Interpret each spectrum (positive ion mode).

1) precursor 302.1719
56.0504 4.4 "C3H6N+" | 60.0451 6.3 "C2H6NO+" | 69.0706 3.6 | 70.0658 16.6 "C4H8N+" | 72.0815 48.3 "C4H10N+" | 74.0607 4.3 "C3H8NO+" |
84.0450 7.5 "C4H6NO+" | 84.0815 25.7 "C5H10N+" | 86.0971 100.0 "C5H12N+" | 102.0920 23.4 "C5H12NO+" | 110.0713 3.7 | 112.1128 4.0 "C7H14N+" |
116.0710 5.7 "C5H10NO2+" | 120.0810 5.9 "C8H10N+" | 123.1170 6.5 "C9H15+" | 128.1073 4.6 "C7H14NO+" | 129.1025 10.7 "C6H13N2O+" | 130.0866 10.1 "C6H12NO2+" |
141.1387 3.6 | 147.1122 5.2 | 169.1340 3.6 | 171.0774 3.2 | 173.1280 3.6 | 185.1650 46.1 "C10H21N2O+" |
197.1294 9.8 "C10H17N2O2+" | 213.1596 13.5 "C11H21N2O2+" | 243.1342 7.4 "C11H19N2O4+" | 302.1703 5.3 "C13H24N3O5+ (precursor)"
Interpretation: Tentative composition C13H24N3O5+. Another ion of the same compound would help confirm this. Estimated probability 0.66. It comes off at 0.7 min.

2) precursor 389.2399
70.0659 51.4 "C4H8N+" | 72.0815 51.3 "C4H10N+" | 84.0451 18.2 "C4H6NO+" | 84.0815 81.7 "C5H10N+" | 86.0971 100.0 "C5H12N+" | 102.0556 27.0 "C4H8NO2+" |
110.0721 9.4 "C5H8N3+" | 116.0710 8.5 "C5H10NO2+" | 129.0661 15.1 "C5H9N2O2+" | 129.1025 63.0 "C6H13N2O+" | 130.0868 44.5 "C6H12NO2+" | 143.0821 11.1 "C6H11N2O2+" |
143.1181 17.6 "C7H15N2O+" | 144.0655 9.2 "C6H10NO3+" | 147.1129 66.9 "C6H15N2O2+" | 157.1343 8.1 "C8H17N2O+" | 161.0925 11.2 "C6H13N2O3+" | 171.1127 12.5 "C8H15N2O2+" |
173.0930 8.5 "C7H13N2O3+" | 175.1201 11.6 "C6H15N4O2+" | 197.1287 19.9 "C10H17N2O2+" | 201.0868 8.5 "C8H13N2O4+" | 215.1392 64.0 "C10H19N2O3+" | 229.1179 8.3 |
243.1344 8.6 "C11H19N2O4+" | 258.1442 10.2 | 371.2301 38.5 "C17H31N4O5+" | 389.2397 37.1 "C17H33N4O6+ (precursor)"
Interpretation: [M+H]+ of C17H32N4O6; a weak lead is glutamylleucyllysine, CC(C)CC(NC(=O)C(N)CCC(=O)O)C(=O)NC(CCCCN)C(=O)O or something close to it. Likely class: Polypeptides. Estimated probability 0.52. It comes off at 0.6 min.
Possible structures for C17H32N4O6 [M+H]+ (probability): glutamylleucyllysine, CC(C)CC(NC(=O)C(N)CCC(=O)O)C(=O)NC(CCCCN)C(=O)O 0.21 | leucylglutamyllysine, CC(C)CC(N)C(=O)NC(CCC(=O)O)C(=O)NC(CCCCN)C(=O)O 0.09 | glutamylisoleucyllysine, CCC(C)C(NC(=O)C(N)CCC(=O)O)C(=O)NC(CCCCN)C(=O)O 0.06 | IEK, CCC(C)C(N)C(=O)NC(CCC(=O)O)C(=O)NC(CCCCN)C(=O)O 0.04 | other 0.60

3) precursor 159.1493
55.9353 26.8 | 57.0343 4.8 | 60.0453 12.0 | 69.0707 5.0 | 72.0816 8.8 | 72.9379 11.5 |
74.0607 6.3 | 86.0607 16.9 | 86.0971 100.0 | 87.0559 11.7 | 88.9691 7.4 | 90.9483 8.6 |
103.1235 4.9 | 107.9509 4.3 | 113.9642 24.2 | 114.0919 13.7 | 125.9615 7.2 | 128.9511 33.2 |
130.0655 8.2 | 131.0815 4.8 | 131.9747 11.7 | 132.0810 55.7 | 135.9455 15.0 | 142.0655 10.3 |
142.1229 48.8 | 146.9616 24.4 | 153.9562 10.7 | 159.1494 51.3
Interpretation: C8H19N2O+; most likely C8H18N2O as [M+H]+. No structure assigned. It comes off at 0.8 min.

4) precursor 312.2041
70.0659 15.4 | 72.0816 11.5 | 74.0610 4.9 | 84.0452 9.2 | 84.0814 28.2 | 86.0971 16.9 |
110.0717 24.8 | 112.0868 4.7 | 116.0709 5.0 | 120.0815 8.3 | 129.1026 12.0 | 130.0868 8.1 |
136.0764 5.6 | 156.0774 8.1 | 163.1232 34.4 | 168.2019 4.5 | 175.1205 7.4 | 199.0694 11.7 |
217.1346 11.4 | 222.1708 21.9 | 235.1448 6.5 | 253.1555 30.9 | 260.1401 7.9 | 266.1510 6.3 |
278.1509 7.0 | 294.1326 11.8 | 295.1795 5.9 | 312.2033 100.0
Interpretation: Low-mass fragments fit 163.1232 C10H15N2+, 156.0774 C6H10N3O2+, 136.0764 C8H10NO+, 129.1026 C6H13N2O+, 120.0815 C8H10N+, 112.0868 C5H10N3+, 110.0717 C5H8N3+, 86.0971 C5H12N+, 84.0814 C5H10N+, 84.0452 C4H6NO+, 72.0816 C4H10N+, 70.0659 C4H8N+. Candidate ion formulas, none certain: C14H26N5O3+ (score 0.08, explains 77%). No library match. It comes off at 0.6 min.

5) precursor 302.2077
60.0452 2.9 | 70.0660 11.0 "C4H8N+" | 72.0816 68.8 "C4H10N+" | 84.0448 3.7 | 84.0815 14.5 "C5H10N+" | 86.0971 100.0 "C5H12N+" |
102.0559 2.2 | 102.0919 6.9 "C5H12NO+" | 105.1436 2.1 | 110.0719 4.3 "C5H8N3+" | 116.0713 2.9 | 120.0810 3.2 |
129.1024 7.4 "C6H13N2O+" | 130.0863 4.0 "C6H12NO2+" | 147.1132 4.2 "C6H15N2O2+" | 155.0430 7.8 | 173.1282 2.6 | 185.1651 66.7 "C10H21N2O+" |
201.1237 4.2 "C9H17N2O3+" | 203.1389 19.1 "C9H19N2O3+" | 213.1605 23.5 "C11H21N2O2+" | 230.8753 2.4 | 243.1341 2.4
Interpretation: [M+H]+ of C14H27N3O4; a weak lead is Ile-Val-Ala, CCC(C)C(N)C(=O)NC(C(=O)NC(C)C(=O)O)C(C)C or something close to it. Estimated probability 0.51. It comes off at 0.8 min.
Possible structures for C14H27N3O4 [M+H]+ (probability): Ile-Val-Ala, CCC(C)C(N)C(=O)NC(C(=O)NC(C)C(=O)O)C(C)C 0.24 | Val-Ile-Ala, CCC(C)C(NC(=O)C(N)C(C)C)C(=O)NC(C)C(=O)O 0.04 | Leu-Val-Ala, CC(C)CC(N)C(=O)NC(C(=O)NC(C)C(=O)O)C(C)C 0.03 | other 0.69

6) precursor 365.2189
70.0659 30.3 "C4H8N+" | 72.0815 11.0 "C4H10N+" | 74.0609 3.6 | 84.0450 8.2 "C4H6NO+" | 84.0815 52.2 "C5H10N+" | 86.0971 25.5 "C5H12N+" |
102.0556 3.7 | 110.0718 10.1 "C5H8N3+" | 114.0667 4.0 | 116.0710 3.7 | 120.0812 18.3 "C8H10N+" | 129.1026 100.0 "C6H13N2O+" |
130.0502 8.3 "C5H8NO3+" | 130.0862 10.0 "C6H12NO2+" | 136.0758 3.6 | 147.0767 6.9 "C5H11N2O3+" | 147.1136 3.8 | 155.1179 4.0 "C8H15N2O+" |
156.0766 3.8 | 157.1336 3.4 | 166.0873 3.7 | 183.1135 3.9 | 191.1183 3.5 | 200.1397 13.0 "C9H18N3O2+" |
218.1493 3.8 | 251.1457 4.1 | 281.1498 13.4 "C14H21N2O4+" | 365.2225 16.9 "C18H29N4O4+ (precursor)"
Interpretation: [M+H]+ of C18H28N4O4; a weak lead is alanylphenylalanyllysine, CC(N)C(=O)NC(Cc1ccccc1)C(=O)NC(CCCCN)C(=O)O or something close to it. Estimated probability 0.52. It comes off at 0.5 min.
Possible structures for C18H28N4O4 [M+H]+ (probability): Ala-Lys-Phe, CC(N)C(=O)NC(CCCCN)C(=O)NC(Cc1ccccc1)C(=O)O 0.05 | Lys-Ala-Phe, CC(NC(=O)C(N)CCCCN)C(=O)NC(Cc1ccccc1)C(=O)O 0.05 | Phe-Ala-Lys, CC(NC(=O)C(N)Cc1ccccc1)C(=O)NC(CCCCN)C(=O)O 0.04 | alanylphenylalanyllysine, CC(N)C(=O)NC(Cc1ccccc1)C(=O)NC(CCCCN)C(=O)O 0.03 | other 0.83

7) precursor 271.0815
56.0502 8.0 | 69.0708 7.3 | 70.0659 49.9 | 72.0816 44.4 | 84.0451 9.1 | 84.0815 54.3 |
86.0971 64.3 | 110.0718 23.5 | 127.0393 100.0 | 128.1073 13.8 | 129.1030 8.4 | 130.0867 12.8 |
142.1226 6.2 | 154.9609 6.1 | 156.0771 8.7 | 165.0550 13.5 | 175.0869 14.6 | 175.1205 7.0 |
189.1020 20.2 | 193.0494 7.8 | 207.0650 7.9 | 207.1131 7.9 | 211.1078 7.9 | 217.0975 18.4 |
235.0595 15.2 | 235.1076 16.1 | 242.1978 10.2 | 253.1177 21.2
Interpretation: Low-mass fragments fit 156.0771 C6H10N3O2+, 127.0393 C6H7O3+, 110.0718 C5H8N3+, 84.0815 C5H10N+, 84.0451 C4H6NO+, 70.0659 C4H8N+, 56.0502 C3H6N+. No confident formula. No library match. It comes off at 0.7 min.

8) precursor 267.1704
56.0503 8.6 "C3H6N+" | 70.0659 8.6 "C4H8N+" | 72.0816 74.1 "C4H10N+" | 74.0608 52.8 "C3H8NO+" | 84.0815 10.4 "C5H10N+" | 86.0971 9.9 "C5H12N+" |
89.1078 5.3 "C4H13N2+" | 110.0713 3.7 | 116.0700 2.9 | 116.8605 2.8 | 120.0812 40.6 "C8H10N+" | 123.0004 3.2 |
130.0662 4.1 "C9H8N+" | 136.0756 24.2 "C8H10NO+" | 137.0600 53.5 "C8H9O2+" | 166.0866 33.7 "C9H12NO2+" | 167.1159 23.3 | 179.0702 22.9 "C10H11O3+" |
221.1295 4.9 "C12H17N2O2+" | 249.1235 5.6 | 250.1440 100.0 "C14H20NO3+" | 267.1710 63.7 "C14H23N2O3+ (precursor)"
Interpretation: Tentatively COc1cc(CCC(=O)NCCCCN)ccc1O (C14H22N2O3, [M+H]+). Likely class: Phenols. Estimated probability 0.51. It comes off at 0.8 min.
Possible structures for C14H22N2O3 [M+H]+ (probability): COc1cc(CCC(=O)NCCCCN)ccc1O 0.51 | COc1ccc(CCC(=O)NCCCCN)cc1O (in silico) 0.03 | other 0.46

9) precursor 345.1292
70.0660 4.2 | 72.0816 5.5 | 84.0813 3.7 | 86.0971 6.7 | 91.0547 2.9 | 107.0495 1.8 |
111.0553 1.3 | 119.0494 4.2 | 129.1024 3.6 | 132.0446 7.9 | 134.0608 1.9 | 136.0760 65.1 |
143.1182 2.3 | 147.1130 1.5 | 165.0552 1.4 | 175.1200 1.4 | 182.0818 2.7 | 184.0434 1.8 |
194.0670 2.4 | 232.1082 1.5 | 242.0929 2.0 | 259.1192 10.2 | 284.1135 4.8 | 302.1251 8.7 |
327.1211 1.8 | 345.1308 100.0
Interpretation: Mass differences fit HNCO to 302.1251. Candidate ion formulas, none certain: C14H21N2O8+ (score 0.86, explains 81%). The first would be C14H20N2O8 as [M+H]+. Assuming C14H21N2O8+: main product ions: 302.1251 C13H20NO7+, 284.1135 C13H18NO6+, 259.1192 C12H19O6+, 182.0818 C9H12NO3+, 136.0760 C8H10NO+, 132.0446 C8H6NO+, 129.1024 C6H13N2O+, 119.0494 C8H7O+, 91.0547 C7H7+, 86.0971 C5H12N+, 84.0813 C5H10N+, 72.0816 C4H10N+, 70.0660 C4H8N+. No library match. It comes off at 0.9 min.

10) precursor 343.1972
61.0084 5.5 | 70.0659 100.0 "C4H8N+" | 72.0816 33.5 "C4H10N+" | 84.0451 10.1 "C4H6NO+" | 84.0815 67.9 "C5H10N+" | 86.0971 84.7 "C5H12N+" |
88.0410 6.4 | 110.0718 19.9 "C5H8N3+" | 114.0920 5.5 "C6H12NO+" | 116.0713 36.0 "C5H10NO2+" | 127.0866 6.8 "C6H11N2O+" | 129.1026 27.7 "C6H13N2O+" |
130.0870 8.2 "C6H12NO2+" | 136.0766 8.2 "C8H10NO+" | 143.1182 9.6 "C7H15N2O+" | 155.0825 9.9 "C7H11N2O2+" | 169.1335 9.9 "C9H17N2O+" | 173.0912 7.5 |
173.1285 14.3 "C8H17N2O2+" | 175.1194 8.0 "C6H15N4O2+" | 183.1133 14.1 "C9H15N2O2+" | 196.0611 10.1 "C9H10NO4+" | 201.1238 11.0 "C9H17N2O3+" | 211.1082 12.0 "C10H15N2O3+" |
213.0881 8.4 "C9H13N2O4+" | 215.1395 28.8 "C10H19N2O3+" | 228.1352 24.4 "C10H18N3O3+"
Interpretation: [M+H]+ of C15H26N4O5; a weak lead is Leu-Asn-Pro, CC(C)CC(N)C(=O)NC(CC(N)=O)C(=O)N1CCCC1C(=O)O or something close to it. Estimated probability 0.50. It comes off at 0.6 min.
Possible structures for C15H26N4O5 [M+H]+ (probability): Leu-Asn-Pro, CC(C)CC(N)C(=O)NC(CC(N)=O)C(=O)N1CCCC1C(=O)O 0.05 | Gln-Val-Pro, CC(C)C(NC(=O)C(N)CCC(N)=O)C(=O)N1CCCC1C(=O)O 0.04 | Asn-Ile-Pro, CCC(C)C(NC(=O)C(N)CC(N)=O)C(=O)N1CCCC1C(=O)O 0.04 | other 0.87

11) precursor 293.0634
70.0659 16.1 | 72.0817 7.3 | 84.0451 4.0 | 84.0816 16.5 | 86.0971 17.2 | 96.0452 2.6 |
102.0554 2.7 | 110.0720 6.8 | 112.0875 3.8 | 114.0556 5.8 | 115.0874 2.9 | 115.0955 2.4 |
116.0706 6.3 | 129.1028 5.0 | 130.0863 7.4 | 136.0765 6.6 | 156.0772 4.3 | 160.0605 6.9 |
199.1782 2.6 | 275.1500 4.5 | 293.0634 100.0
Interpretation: Low-mass fragments fit 156.0772 C6H10N3O2+, 130.0863 C6H12NO2+, 129.1028 C6H13N2O+, 116.0706 C5H10NO2+, 115.0874 C5H11N2O+, 114.0556 C5H8NO2+, 112.0875 C5H10N3+, 110.0720 C5H8N3+, 102.0554 C4H8NO2+, 96.0452 C5H6NO+, 86.0971 C5H12N+, 84.0816 C5H10N+, 84.0451 C4H6NO+, 70.0659 C4H8N+. No confident formula. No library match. It comes off at 0.7 min.

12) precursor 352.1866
60.0453 7.0 "C2H6NO+" | 70.0658 12.5 "C4H8N+" | 72.0816 93.7 "C4H10N+" | 84.0450 6.6 "C4H6NO+" | 84.0816 13.5 "C5H10N+" | 85.1030 4.6 |
86.0971 35.3 "C5H12N+" | 110.0718 8.9 "C5H8N3+" | 120.0814 43.3 "C8H10N+" | 129.1030 13.3 "C6H13N2O+" | 136.0759 34.2 "C8H10NO+" | 143.1182 100.0 "C7H15N2O+" |
156.0771 5.1 "C6H10N3O2+" | 165.0545 14.7 "C9H9O3+" | 167.8904 5.5 | 171.1135 32.1 "C8H15N2O2+" | 175.0870 5.8 "C10H11N2O+" | 182.0813 25.1 "C9H12NO3+" |
229.1404 5.4 | 235.1076 23.6 "C12H15N2O3+" | 249.1604 9.4 "C14H21N2O2+" | 349.2484 4.9
Interpretation: [M+H]+ of C17H25N3O5; a weak lead is Val-Ala-Tyr, CC(NC(=O)C(N)C(C)C)C(=O)NC(Cc1ccc(O)cc1)C(=O)O or something close to it. Estimated probability 0.52. It comes off at 1.0 min.
Possible structures for C17H25N3O5 [M+H]+ (probability): Val-Ala-Tyr, CC(NC(=O)C(N)C(C)C)C(=O)NC(Cc1ccc(O)cc1)C(=O)O 0.36 | Ala-Val-Tyr, CC(N)C(=O)NC(C(=O)NC(Cc1ccc(O)cc1)C(=O)O)C(C)C 0.03 | other 0.61

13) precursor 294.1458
70.0658 8.3 "C4H8N+" | 72.0816 11.7 "C4H10N+" | 83.0610 57.4 "C4H7N2+" | 84.0452 43.3 "C4H6NO+" | 84.0816 32.1 "C5H10N+" | 86.0970 22.7 "C5H12N+" |
87.0276 3.7 | 91.0551 7.7 "C7H7+" | 101.0715 8.2 "C4H9N2O+" | 110.0718 3.6 | 120.0812 90.6 "C8H10N+" | 129.0665 5.3 "C5H9N2O2+" |
129.1026 8.2 "C6H13N2O+" | 130.0868 7.8 "C6H12NO2+" | 145.0736 6.1 | 147.1132 4.6 "C6H15N2O2+" | 166.0866 70.1 "C9H12NO2+" | 175.1197 4.1 |
186.0916 8.7 "C12H12NO+" | 191.1187 4.2 "C11H15N2O+" | 202.1583 4.1 | 230.1293 12.0 "C13H16N3O+" | 231.1133 51.0 "C13H15N2O2+" | 248.1284 11.2 |
276.1349 100.0 "C14H18N3O3+" | 277.1188 38.4 "C14H17N2O4+"
Interpretation: [M+H]+ of C14H19N3O4; a weak lead is Gln-Phe, NC(=O)CCC(N)C(=O)NC(Cc1ccccc1)C(=O)O or something close to it. Likely class: Carboxylic acids and derivatives. Estimated probability 0.68. It comes off at 0.8 min.
Possible structures for C14H19N3O4 [M+H]+ (probability): Gln-Phe, NC(=O)CCC(N)C(=O)NC(Cc1ccccc1)C(=O)O 0.68 | other 0.32

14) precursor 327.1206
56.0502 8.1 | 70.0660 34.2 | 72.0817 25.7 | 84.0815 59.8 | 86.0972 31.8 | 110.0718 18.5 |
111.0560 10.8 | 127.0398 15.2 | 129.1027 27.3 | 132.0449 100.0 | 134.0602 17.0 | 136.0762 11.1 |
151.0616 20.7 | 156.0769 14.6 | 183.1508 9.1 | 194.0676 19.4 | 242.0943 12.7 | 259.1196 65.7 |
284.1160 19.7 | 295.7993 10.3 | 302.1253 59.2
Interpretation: Mass differences fit HNCO to 284.1160. Low-mass fragments fit 156.0769 C6H10N3O2+, 151.0616 C6H7N4O+, 136.0762 C8H10NO+, 129.1027 C6H13N2O+, 127.0398 C6H7O3+, 111.0560 C5H7N2O+, 110.0718 C5H8N3+, 86.0972 C5H12N+, 84.0815 C5H10N+, 56.0502 C3H6N+. Candidate ion formulas, none certain: C15H15N6O3+ (score 0.15, explains 72%). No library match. It comes off at 0.9 min.

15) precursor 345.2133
70.0660 19.0 "C4H8N+" | 72.0815 100.0 "C4H10N+" | 83.0610 10.1 "C4H7N2+" | 84.0450 11.6 "C4H6NO+" | 84.0816 35.6 "C5H10N+" | 86.0971 43.4 "C5H12N+" |
101.0717 6.3 "C4H9N2O+" | 110.0720 6.8 "C5H8N3+" | 116.0712 11.3 "C5H10NO2+" | 118.0867 80.7 "C5H12NO2+" | 129.1026 26.0 "C6H13N2O+" | 130.0863 9.2 "C6H12NO2+" |
136.0756 7.0 "C8H10NO+" | 138.0914 8.3 "C8H12NO+" | 147.1130 9.8 "C6H15N2O2+" | 155.1179 16.2 "C8H15N2O+" | 157.1340 14.4 "C8H17N2O+" | 182.1291 68.1 "C9H16N3O+" |
183.1132 75.4 "C9H15N2O2+" | 184.0430 24.6 | 185.1288 7.2 "C9H17N2O2+" | 200.1399 33.7 "C9H18N3O2+" | 203.1396 6.1 "C9H19N2O3+" | 210.1231 24.5 |
211.1079 10.9 "C10H15N2O3+" | 228.1339 14.6 | 327.2023 39.7 | 345.2177 8.7 "C15H29N4O5+ (precursor)"
Interpretation: [M+H]+ of C15H28N4O5; a weak lead is Gln-Val-Val, CC(C)C(NC(=O)C(NC(=O)C(N)CCC(N)=O)C(C)C)C(=O)O or something close to it. Estimated probability 0.51. It comes off at 0.7 min.
Possible structures for C15H28N4O5 [M+H]+ (probability): Gln-Val-Val, CC(C)C(NC(=O)C(NC(=O)C(N)CCC(N)=O)C(C)C)C(=O)O 0.39 | other 0.61

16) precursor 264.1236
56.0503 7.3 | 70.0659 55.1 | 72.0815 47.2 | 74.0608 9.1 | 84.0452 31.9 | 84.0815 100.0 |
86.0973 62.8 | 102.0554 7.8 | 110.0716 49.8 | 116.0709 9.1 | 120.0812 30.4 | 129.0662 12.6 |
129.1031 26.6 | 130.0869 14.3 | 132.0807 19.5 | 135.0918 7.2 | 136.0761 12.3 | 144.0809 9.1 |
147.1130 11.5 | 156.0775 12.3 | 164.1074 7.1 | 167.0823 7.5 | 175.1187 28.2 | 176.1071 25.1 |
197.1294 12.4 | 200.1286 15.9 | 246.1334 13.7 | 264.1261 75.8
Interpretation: Mass differences fit C5H8O4 to 132.0807. Candidate ion formulas, none certain: C14H18NO4+ (score 0.76, explains 66%). Assuming C14H18NO4+: fragment formulas: 176.1071 C11H14NO+, 164.1074 C10H14NO+, 144.0809 C10H10N+, 136.0761 C8H10NO+, 132.0807 C9H10N+, 130.0869 C6H12NO2+, 120.0812 C8H10N+, 116.0709 C5H10NO2+, 102.0554 C4H8NO2+, 86.0973 C5H12N+, 84.0815 C5H10N+, 84.0452 C4H6NO+, 74.0608 C3H8NO+, 72.0815 C4H10N+, 70.0659 C4H8N+, 56.0503 C3H6N+. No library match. It comes off at 0.5 min.

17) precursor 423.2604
72.0815 8.5 "C4H10N+" | 84.0451 8.5 "C4H6NO+" | 84.0815 85.9 "C5H10N+" | 86.0971 39.5 "C5H12N+" | 89.9339 5.2 | 93.1270 6.7 |
98.0910 6.2 | 101.1079 5.6 "C5H13N2+" | 110.0719 9.5 "C5H8N3+" | 112.0506 6.7 "C4H6N3O+" | 120.0812 14.3 "C8H10N+" | 129.1026 100.0 "C6H13N2O+" |
136.0761 14.9 "C8H10NO+" | 139.1220 6.5 | 147.1129 7.6 "C6H15N2O2+" | 219.1140 7.1 "C12H15N2O2+" | 242.1862 12.5 "C12H24N3O2+" | 299.2344 7.3 "C16H31N2O3+" |
301.9088 6.5 | 383.8258 6.6 | 423.2610 18.7 "C21H35N4O5+ (precursor)"
Interpretation: [M+H]+ of C21H34N4O5; a weak lead is Lys-Leu-Tyr, CC(C)CC(NC(=O)C(N)CCCCN)C(=O)NC(Cc1ccc(O)cc1)C(=O)O or something close to it. Estimated probability 0.52. It comes off at 0.9 min.
Possible structures for C21H34N4O5 [M+H]+ (probability): Lys-Leu-Tyr, CC(C)CC(NC(=O)C(N)CCCCN)C(=O)NC(Cc1ccc(O)cc1)C(=O)O 0.24 | Lys-Ile-Tyr, CCC(C)C(NC(=O)C(N)CCCCN)C(=O)NC(Cc1ccc(O)cc1)C(=O)O 0.13 | Leu-Lys-Tyr, CC(C)CC(N)C(=O)NC(CCCCN)C(=O)NC(Cc1ccc(O)cc1)C(=O)O 0.11 | other 0.52

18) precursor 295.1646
60.0454 12.6 "C2H6NO+" | 69.0705 8.4 "C5H9+" | 70.0659 32.1 "C4H8N+" | 72.0814 30.9 "C4H10N+" | 74.0610 7.2 "C3H8NO+" | 84.0450 11.8 "C4H6NO+" |
84.0815 100.0 "C5H10N+" | 86.0971 82.1 "C5H12N+" | 107.0496 21.2 "C7H7O+" | 110.0720 12.2 | 113.0719 7.3 "C5H9N2O+" | 120.0811 72.8 "C8H10N+" |
124.0751 6.7 "C7H10NO+" | 129.1024 73.3 "C6H13N2O+" | 130.0867 59.8 "C6H12NO2+" | 136.0766 9.2 "C8H10NO+" | 147.1131 27.7 "C6H15N2O2+" | 187.1434 6.6 |
234.0600 6.5 | 249.1352 6.8 | 277.1161 6.8 | 277.1643 13.0 | 295.1678 99.6 "C15H23N2O4+ (precursor)"
Interpretation: C15H23N2O4+; most likely C15H22N2O4 as [M+H]+. No structure assigned. Likely class: Carboxylic acids and derivatives. Estimated probability 0.78. It comes off at 0.7 min.
Possible structures for C15H22N2O4 [M+H]+ (probability): NCCCCC(NC(Cc1ccccc1)C(=O)O)C(=O)O 0.10 | 2-(6-aminohexanoylamino)-3-(4-hydroxyphenyl)propanoic acid, NCCCCCC(=O)NC(Cc1ccc(O)cc1)C(=O)O 0.08 | NCCCCC(NC(=O)CCc1ccc(O)cc1)C(=O)O (in silico) 0.03 | other 0.79

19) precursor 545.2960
70.0659 58.8 "C4H8N+" | 72.0816 9.5 "C4H10N+" | 74.0608 6.4 "C3H8NO+" | 84.0816 5.7 "C5H10N+" | 86.0973 9.3 "C5H12N+" | 95.9573 2.3 |
101.0718 4.0 | 116.0710 2.4 | 129.1024 9.2 "C6H13N2O+" | 141.1029 5.1 "C7H13N2O+" | 157.0972 3.1 | 169.0975 3.3 |
171.1141 3.3 | 173.1288 48.6 "C8H17N2O2+" | 201.1237 52.0 "C9H17N2O3+" | 203.1029 100.0 "C8H15N2O4+" | 227.1399 2.7 | 244.1295 2.5 |
244.1669 3.5 | 254.1500 4.2 "C12H20N3O3+" | 272.1606 38.8 "C12H22N3O4+" | 274.1399 7.4 "C11H20N3O5+" | 306.9840 2.3 | 315.2047 4.6 "C14H27N4O4+" |
315.2724 2.3 | 343.1980 15.1 | 345.1764 2.9 | 410.8419 2.5
Interpretation: C23H41N6O9+; most likely C23H40N6O9 as [M+H]+. No structure assigned. Likely class: Polypeptides. Estimated probability 0.86. It comes off at 0.6 min.
Possible structures for C23H40N6O9 [M+H]+ (probability): CC(NC(=O)C(NC(=O)C(N)C(C)O)C(C)C)C(=O)NC(C)C(=O)N1CCCC1C(=O)NC(CO)C(=O)O 0.46 | other 0.54

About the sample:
Sample origin: Homo sapiens
MS platform: Q Exactive
Method: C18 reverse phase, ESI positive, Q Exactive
Treatment: anti-inflammatory diet
Material: feces
Clinical group: rheumatoid arthritis
Extract: methanol-water (1:1)
Time: visit T1
Dataset: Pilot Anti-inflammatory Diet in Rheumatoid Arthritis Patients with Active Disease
Keywords: rheumatoid arthritis, diet
Accession: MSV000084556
